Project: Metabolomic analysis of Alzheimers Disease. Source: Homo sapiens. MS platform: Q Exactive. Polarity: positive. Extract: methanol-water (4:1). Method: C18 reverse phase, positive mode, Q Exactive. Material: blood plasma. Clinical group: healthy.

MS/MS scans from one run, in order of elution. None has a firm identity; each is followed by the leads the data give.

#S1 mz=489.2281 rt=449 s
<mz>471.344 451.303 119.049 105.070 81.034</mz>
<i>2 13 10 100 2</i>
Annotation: Low-mass fragments fit 105.070 C8H9+. Candidate ion formulas, none certain: C18H37N2O13+ (score 0.27, explains 73%); C31H29N4O2+ (score 0.09, explains 73%). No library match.

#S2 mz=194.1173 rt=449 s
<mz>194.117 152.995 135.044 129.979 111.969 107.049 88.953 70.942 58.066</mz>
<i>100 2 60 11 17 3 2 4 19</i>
<annotation>"C11H16NO2+ (precursor)" "" "C8H7O2+ (C3H9N lost)" "" "" "C7H7O+ (C4H9NO lost)" "" "" "C3H8N+"</annotation>
Annotation: [M]+ of C11H16NO2; best candidate, uncertain: (4-carboxyphenyl)methyl-trimethylazanium, C[N+](C)(C)Cc1ccc(C(=O)O)cc1. (p = 0.57).
Ranked candidates for C11H16NO2 [M]+: (4-carboxyphenyl)methyl-trimethylazanium, C[N+](C)(C)Cc1ccc(C(=O)O)cc1, p=0.57 | (3-carboxyphenyl)methyl-trimethylazanium, C[N+](C)(C)Cc1cccc(C(=O)O)c1, p=0.06 | other, p=0.37

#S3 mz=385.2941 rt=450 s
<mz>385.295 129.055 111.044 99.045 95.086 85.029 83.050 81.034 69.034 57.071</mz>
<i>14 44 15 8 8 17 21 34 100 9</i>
<annotation>"C22H41O5+ (precursor)" "C6H9O3+" "C6H7O2+" "C5H7O2+" "C7H11+" "C4H5O2+" "C5H7O+" "C5H5O+" "C4H5O+" "C4H9+"</annotation>
Annotation: [M+H-H2O]+ of C22H42O6; a weak lead is Span 40, CCCCCCCCCCCCCCCC(=O)OCC(O)C1OCC(O)C1O or something close to it. Class: Fatty Acyls. (p = 0.64).
Ranked candidates: Span 40, CCCCCCCCCCCCCCCC(=O)OCC(O)C1OCC(O)C1O as [M+H-H2O]+, p=0.64 | CCCCCCCCCCCCCCCC(=O)OC1COC2C(O)COC12 as [M+H]+, p=0.18 | other, p=0.18

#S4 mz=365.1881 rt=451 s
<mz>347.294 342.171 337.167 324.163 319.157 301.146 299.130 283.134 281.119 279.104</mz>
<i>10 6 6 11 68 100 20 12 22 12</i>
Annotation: Formula: undetermined. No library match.

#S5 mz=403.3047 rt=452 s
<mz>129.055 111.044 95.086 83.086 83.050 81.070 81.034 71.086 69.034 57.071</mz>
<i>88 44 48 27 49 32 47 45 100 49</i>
<annotation>"C6H9O3+" "C6H7O2+" "C7H11+" "C6H11+" "C5H7O+" "C6H9+" "C5H5O+" "C5H11+" "C4H5O+" "C4H9+"</annotation>
Annotation: [M+H]+ of C22H42O6; a weak lead is Span 40, CCCCCCCCCCCCCCCC(=O)OCC(O)C1OCC(O)C1O or something close to it. Class: Fatty Acyls. (p = 0.66).
Ranked candidates: Span 40, CCCCCCCCCCCCCCCC(=O)OCC(O)C1OCC(O)C1O as [M+H]+, p=0.66 | CCCCCCCCCCCCCCCC(=O)OC(C(O)CO)C(O)C(O)CO as [M+H-H2O]+, p=0.07 | CCCCCCCCCCCCCCCC(=O)OC(CO)C(O)C(O)C(O)CO as [M+H-H2O]+, p=0.06 | 2,3,4,5,6-pentahydroxyhexyl hexadecanoate, CCCCCCCCCCCCCCCC(=O)OCC(O)C(O)C(O)C(O)CO as [M+H-H2O]+, p=0.05 | CCCCCCCCCCCCCCCC(=O)OC(CO)C1OCC(O)C1O as [M+H]+, p=0.04 | other, p=0.12

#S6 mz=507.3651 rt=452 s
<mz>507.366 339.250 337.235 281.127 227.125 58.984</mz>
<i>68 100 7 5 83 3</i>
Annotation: Candidate ion formulas, none certain: C28H52NaO6+ (score 0.19, explains 84%). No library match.

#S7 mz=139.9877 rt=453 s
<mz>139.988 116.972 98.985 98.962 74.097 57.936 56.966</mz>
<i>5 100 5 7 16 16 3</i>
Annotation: Reads as inorganic or metal-containing ion. (p = 0.80)

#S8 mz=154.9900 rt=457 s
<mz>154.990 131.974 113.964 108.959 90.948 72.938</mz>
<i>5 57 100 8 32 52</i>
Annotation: Reads as inorganic or metal-containing ion. (p = 0.80)

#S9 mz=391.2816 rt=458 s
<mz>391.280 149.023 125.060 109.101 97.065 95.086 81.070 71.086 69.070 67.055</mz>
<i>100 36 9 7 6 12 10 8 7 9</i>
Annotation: Low-mass fragments fit 125.060 C7H9O2+, 109.101 C8H13+, 97.065 C6H9O+, 95.086 C7H11+, 81.070 C6H9+, 71.086 C5H11+, 69.070 C5H9+, 67.055 C5H7+. Candidate ion formulas, none certain: C22H40NaO4+ (score 0.11, explains 93%). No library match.

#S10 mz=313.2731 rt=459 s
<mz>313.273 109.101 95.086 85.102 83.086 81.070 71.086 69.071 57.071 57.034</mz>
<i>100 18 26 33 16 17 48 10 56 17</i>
<annotation>"C19H37O3+ (precursor)" "C8H13+" "C7H11+" "C6H13+" "C6H11+" "C6H9+" "C5H11+" "C5H9+" "C4H9+" "C3H5O+"</annotation>
Annotation: Likely the lipid MG 16:0 (C19H38O4, [M+H-H2O]+). (p = 0.84)

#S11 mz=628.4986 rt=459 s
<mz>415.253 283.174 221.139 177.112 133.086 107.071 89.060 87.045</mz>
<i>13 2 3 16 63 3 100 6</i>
<annotation>"" "" "" "C8H17O4+" "C6H13O3+" "" "C4H9O2+" "C4H7O2+"</annotation>
Annotation: [M+NH4]+ of C32H66O10; a weak lead is CCCCCCCCCCCCCCOCCOCCOCCOCCOCCOCCOCCOCCOCCO or something close to it. Class: Organooxygen compounds. (p = 0.66).
Ranked candidates for C32H66O10 [M+NH4]+: CCCCCCCCCCCCCCOCCOCCOCCOCCOCCOCCOCCOCCOCCO, p=0.66 | other, p=0.34

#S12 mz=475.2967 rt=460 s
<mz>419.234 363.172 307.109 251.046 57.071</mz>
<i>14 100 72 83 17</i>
<annotation>"C24H36O4P+ (C4H8 lost)" "C20H28O4P+" "C16H20O4P+" "C12H12O4P+" "C4H9+"</annotation>
Annotation: [M+H]+ of C28H43O4P; best candidate, uncertain: bis(2,4-ditert-butylphenyl) hydrogen phosphate, CC(C)(C)c1ccc(OP(=O)(O)Oc2ccc(C(C)(C)C)cc2C(C)(C)C)c(C(C)(C)C)c1. Class: Organic phosphoric acids and derivatives. (p = 0.59).
Ranked candidates for C28H43O4P [M+H]+: bis(2,4-ditert-butylphenyl) hydrogen phosphate, CC(C)(C)c1ccc(OP(=O)(O)Oc2ccc(C(C)(C)C)cc2C(C)(C)C)c(C(C)(C)C)c1, p=0.59 | other, p=0.41

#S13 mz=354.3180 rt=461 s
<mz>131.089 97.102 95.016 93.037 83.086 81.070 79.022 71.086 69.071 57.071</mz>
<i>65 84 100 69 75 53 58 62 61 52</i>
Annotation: Low-mass fragments fit 97.102 C7H13+, 83.086 C6H11+, 81.070 C6H9+, 71.086 C5H11+, 69.071 C5H9+, 57.071 C4H9+. Formula: undetermined. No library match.

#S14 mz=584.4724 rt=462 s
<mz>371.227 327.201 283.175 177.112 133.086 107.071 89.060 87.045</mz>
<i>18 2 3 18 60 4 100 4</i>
<annotation>"" "" "" "C8H17O4+" "C6H13O3+" "" "C4H9O2+" ""</annotation>
Annotation: [M+NH4]+ of C30H62O9; a weak lead is CCCCCCCCCCCCCCOCCOCCOCCOCCOCCOCCOCCOCCO or something close to it. Class: Organooxygen compounds. (p = 0.60).
Ranked candidates for C30H62O9 [M+NH4]+: CCCCCCCCCCCCCCOCCOCCOCCOCCOCCOCCOCCOCCO, p=0.60 | other, p=0.40

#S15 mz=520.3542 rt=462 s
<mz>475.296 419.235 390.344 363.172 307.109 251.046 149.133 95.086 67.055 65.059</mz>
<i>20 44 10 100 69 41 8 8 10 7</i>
<annotation>"" "C24H36O4P+" "" "C20H28O4P+" "C16H20O4P+" "" "C11H17+" "C7H11+" "" ""</annotation>
Annotation: [M+NH4]+ of C30H47O4P; best candidate, uncertain: bis(2,4-ditert-butylphenyl) ethyl phosphate, CCOP(=O)(Oc1ccc(C(C)(C)C)cc1C(C)(C)C)Oc1ccc(C(C)(C)C)cc1C(C)(C)C. (p = 0.63).
Ranked candidates for C30H47O4P [M+NH4]+: bis(2,4-ditert-butylphenyl) ethyl phosphate, CCOP(=O)(Oc1ccc(C(C)(C)C)cc1C(C)(C)C)Oc1ccc(C(C)(C)C)cc1C(C)(C)C, p=0.63 | other, p=0.37

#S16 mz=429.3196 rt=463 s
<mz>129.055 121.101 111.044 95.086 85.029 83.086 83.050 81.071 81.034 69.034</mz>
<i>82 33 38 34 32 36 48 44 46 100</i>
<annotation>"C6H9O3+" "C9H13+" "C6H7O2+" "C7H11+" "C4H5O2+" "C6H11+" "C5H7O+" "C6H9+" "C5H5O+" "C4H5O+"</annotation>
Annotation: [M+H]+ of C24H44O6; a weak lead is Sorbitan monooleate, CCCCCCCCC=CCCCCCCCC(=O)OCC(O)C1OCC(O)C1O or something close to it. Class: Fatty Acyls. (p = 0.53).
Ranked candidates for C24H44O6 [M+H]+: Sorbitan monooleate, CCCCCCCCC=CCCCCCCCC(=O)OCC(O)C1OCC(O)C1O, p=0.53 | CCCCCCCCC=CCCCCCCCC(=O)OC(CO)C1OCC(O)C1O, p=0.05 | other, p=0.42

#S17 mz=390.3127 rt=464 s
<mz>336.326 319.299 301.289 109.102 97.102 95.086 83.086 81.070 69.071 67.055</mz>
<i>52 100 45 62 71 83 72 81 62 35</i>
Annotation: Low-mass fragments fit 109.102 C8H13+, 97.102 C7H13+, 95.086 C7H11+, 83.086 C6H11+, 81.070 C6H9+, 69.071 C5H9+, 67.055 C5H7+. Formula: undetermined. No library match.

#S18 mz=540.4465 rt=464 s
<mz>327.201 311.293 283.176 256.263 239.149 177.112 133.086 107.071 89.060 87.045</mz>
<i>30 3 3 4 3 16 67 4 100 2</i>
<annotation>"C14H31O8+" "" "" "" "" "" "" "" "" ""</annotation>
Annotation: [M+NH4]+ of C28H58O8; a weak lead is CCCCCCCCCCCCCCOCCOCCOCCOCCOCCOCCOCCO or something close to it. Class: Organooxygen compounds. (p = 0.61).
Ranked candidates for C28H58O8 [M+NH4]+: CCCCCCCCCCCCCCOCCOCCOCCOCCOCCOCCOCCO, p=0.61 | other, p=0.39

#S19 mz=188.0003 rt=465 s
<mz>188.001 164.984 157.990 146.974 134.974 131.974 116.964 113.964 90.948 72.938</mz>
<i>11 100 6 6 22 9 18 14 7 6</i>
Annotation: Reads as inorganic or metal-containing ion. (p = 0.80)

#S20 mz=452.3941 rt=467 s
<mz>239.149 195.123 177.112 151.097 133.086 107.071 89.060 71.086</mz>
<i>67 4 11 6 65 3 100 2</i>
<annotation>"C10H23O6+" "" "" "C6H15O4+" "" "" "" ""</annotation>
Annotation: [M+NH4]+ of C24H50O6; probably CCCCCCCCCCCCCCOCCOCCOCCOCCOCCO or a near isomer. Class: Organooxygen compounds. (p = 0.75).
Ranked candidates for C24H50O6 [M+NH4]+: CCCCCCCCCCCCCCOCCOCCOCCOCCOCCO, p=0.75 | other, p=0.25

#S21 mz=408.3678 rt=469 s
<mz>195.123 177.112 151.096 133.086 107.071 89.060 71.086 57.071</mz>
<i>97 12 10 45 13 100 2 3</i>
<annotation>"C8H19O5+" "" "C6H15O4+" "" "C4H11O3+" "" "" ""</annotation>
Annotation: [M+NH4]+ of C22H46O5; a weak lead is 2-[2-[2-(2-tetradecoxyethoxy)ethoxy]ethoxy]ethanol, CCCCCCCCCCCCCCOCCOCCOCCOCCO or something close to it. Class: Organooxygen compounds. (p = 0.65).
Ranked candidates for C22H46O5 [M+NH4]+: 2-[2-[2-(2-tetradecoxyethoxy)ethoxy]ethoxy]ethanol, CCCCCCCCCCCCCCOCCOCCOCCOCCO, p=0.65 | other, p=0.35

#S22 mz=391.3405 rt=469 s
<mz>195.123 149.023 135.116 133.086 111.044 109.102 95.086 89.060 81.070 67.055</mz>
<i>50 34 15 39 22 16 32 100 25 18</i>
<annotation>"C8H19O5+" "" "C10H15+" "" "C6H7O2+" "C8H13+" "C7H11+" "" "C6H9+" "C5H7+"</annotation>
Annotation: Likely formula C22H46O5 ([M+H]+, ion C22H47O5+). (p = 0.81).
Ranked candidates for C22H46O5 [M+H]+: 2-[2-[2-(2-tetradecoxyethoxy)ethoxy]ethoxy]ethanol, CCCCCCCCCCCCCCOCCOCCOCCOCCO, p=0.49 | other, p=0.51

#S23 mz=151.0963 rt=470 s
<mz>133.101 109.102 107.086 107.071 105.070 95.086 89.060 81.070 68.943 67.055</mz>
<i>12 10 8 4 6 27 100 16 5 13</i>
<annotation>"" "" "" "C4H11O3+ (C2H4O lost)" "" "" "C4H9O2+ from *CCOCCO" "" "" "C5H7+ (CH8O4 lost)"</annotation>
Annotation: [M+H]+ of C6H14O4, probably Triethylene glycol, OCCOCCOCCO. Class: Organooxygen compounds. (p = 0.78).
Ranked candidates for C6H14O4 [M+H]+: Triethylene glycol, OCCOCCOCCO, p=0.78 | other, p=0.22

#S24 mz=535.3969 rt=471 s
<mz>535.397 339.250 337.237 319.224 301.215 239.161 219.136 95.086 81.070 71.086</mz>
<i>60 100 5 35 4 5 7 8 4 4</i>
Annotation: Low-mass fragments fit 95.086 C7H11+. Candidate ion formulas, none certain: C30H56NaO6+ (score 0.15, explains 78%). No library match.

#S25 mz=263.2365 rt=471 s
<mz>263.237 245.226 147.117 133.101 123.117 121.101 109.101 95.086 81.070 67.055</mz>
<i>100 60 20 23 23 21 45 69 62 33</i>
<annotation>"C18H31O+ (precursor)" "C18H29+ (H2O lost)" "C11H15+" "C10H13+" "C9H15+" "C9H13+" "C8H13+" "C7H11+" "C6H9+" "C5H7+"</annotation>
Annotation: Ion formula C18H31O+; adduct and structure open. Class: Fatty Acyls. (p = 1.00)

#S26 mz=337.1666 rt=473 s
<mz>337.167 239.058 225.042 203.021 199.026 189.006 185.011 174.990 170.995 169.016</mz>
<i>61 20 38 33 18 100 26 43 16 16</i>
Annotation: Reads as metal adduct ion. (p = 0.88)

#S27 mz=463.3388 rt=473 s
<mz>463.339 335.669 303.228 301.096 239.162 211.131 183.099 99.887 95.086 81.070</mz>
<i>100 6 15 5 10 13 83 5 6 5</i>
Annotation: Low-mass fragments fit 95.086 C7H11+, 81.070 C6H9+. Candidate ion formulas, none certain: C26H48NaO5+ (score 0.08, explains 58%). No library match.

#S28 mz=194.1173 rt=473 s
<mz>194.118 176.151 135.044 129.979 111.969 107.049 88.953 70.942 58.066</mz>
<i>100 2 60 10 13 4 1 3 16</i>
<annotation>"C11H16NO2+ (precursor)" "" "C8H7O2+ (C3H9N lost)" "" "" "C7H7O+ (C4H9NO lost)" "" "" "C3H8N+"</annotation>
Annotation: [M]+ of C11H16NO2; best candidate, uncertain: (4-carboxyphenyl)methyl-trimethylazanium, C[N+](C)(C)Cc1ccc(C(=O)O)cc1. (p = 0.58).
Ranked candidates for C11H16NO2 [M]+: (4-carboxyphenyl)methyl-trimethylazanium, C[N+](C)(C)Cc1ccc(C(=O)O)cc1, p=0.58 | (3-carboxyphenyl)methyl-trimethylazanium, C[N+](C)(C)Cc1cccc(C(=O)O)c1, p=0.06 | other, p=0.36

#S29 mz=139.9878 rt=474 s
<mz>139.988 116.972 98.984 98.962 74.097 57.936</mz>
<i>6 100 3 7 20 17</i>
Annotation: Reads as inorganic or metal-containing ion. (p = 0.80)

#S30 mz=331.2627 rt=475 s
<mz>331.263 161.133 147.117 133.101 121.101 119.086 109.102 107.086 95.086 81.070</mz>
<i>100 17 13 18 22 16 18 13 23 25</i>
<annotation>"C22H35O2+ (precursor)" "C12H17+" "C11H15+" "C10H13+" "C9H13+" "C9H11+" "C8H13+" "C8H11+" "C7H11+" "C6H9+"</annotation>
Annotation: Tentatively the lipid FA 22:4;O (C22H36O3, [M+H-H2O]+). (p = 0.84)

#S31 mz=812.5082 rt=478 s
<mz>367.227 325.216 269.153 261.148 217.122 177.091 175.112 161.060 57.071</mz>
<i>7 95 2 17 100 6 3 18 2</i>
<annotation>"C24H31O3+" "C22H29O2+ from *C(C)(c1ccc(O)c(C(C)(C)C)c1)c1ccc(O)c(C(C)(C)C)c1" "" "C16H21O3+" "C14H17O2+" "C11H13O2+" "" "C10H9O2+" ""</annotation>
Annotation: [M+NH4]+ of C50H66O8, probably CC(C)(C)c1cc(C(C)(CC(=O)OCCOC(=O)CC(C)(c2ccc(O)c(C(C)(C)C)c2)c2ccc(O)c(C(C)(C)C)c2)c2ccc(O)c(C(C)(C)C)c2)ccc1O. Class: Benzene and substituted derivatives. (p = 0.72).
Ranked candidates for C50H66O8 [M+NH4]+: CC(C)(C)c1cc(C(C)(CC(=O)OCCOC(=O)CC(C)(c2ccc(O)c(C(C)(C)C)c2)c2ccc(O)c(C(C)(C)C)c2)c2ccc(O)c(C(C)(C)C)c2)ccc1O, p=0.72 | other, p=0.28

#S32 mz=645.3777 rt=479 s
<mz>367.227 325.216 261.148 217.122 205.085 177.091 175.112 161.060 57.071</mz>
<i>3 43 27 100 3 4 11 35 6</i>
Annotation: Candidate ion formulas, none certain: C40H53O7+ (score 0.74, explains 90%). Top candidate: [M+H]+ of C40H52O7. Under C40H53O7+: assigned ions: 325.216 C22H29O2+, 261.148 C16H21O3+, 217.122 C14H17O2+, 175.112 C12H15O+, 161.060 C10H9O2+, 57.071 C4H9+. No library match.

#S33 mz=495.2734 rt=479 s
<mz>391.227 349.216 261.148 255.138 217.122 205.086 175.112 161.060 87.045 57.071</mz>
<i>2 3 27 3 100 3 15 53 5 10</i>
<annotation>"" "" "C16H21O3+" "" "C14H17O2+" "" "C12H15O+" "C10H9O2+" "C4H7O2+" "C4H9+"</annotation>
Annotation: Ion formula probably C30H39O6+. (p = 0.60)

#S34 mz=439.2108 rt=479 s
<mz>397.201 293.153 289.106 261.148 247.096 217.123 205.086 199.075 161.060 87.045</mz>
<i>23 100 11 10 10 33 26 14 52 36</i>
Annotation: Precursor loses C2H2O to 397.201, C6H10O4 to 293.153. Candidate ion formulas, none certain: C26H31O6+ (score 0.87, explains 84%). Under C26H31O6+: peaks explained: 397.201 C24H29O5+, 293.153 C20H21O2+, 261.148 C16H21O3+, 247.096 C14H15O4+, 217.123 C14H17O2+, 205.086 C12H13O3+, 199.075 C13H11O2+, 161.060 C10H9O2+, 87.045 C4H7O2+. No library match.
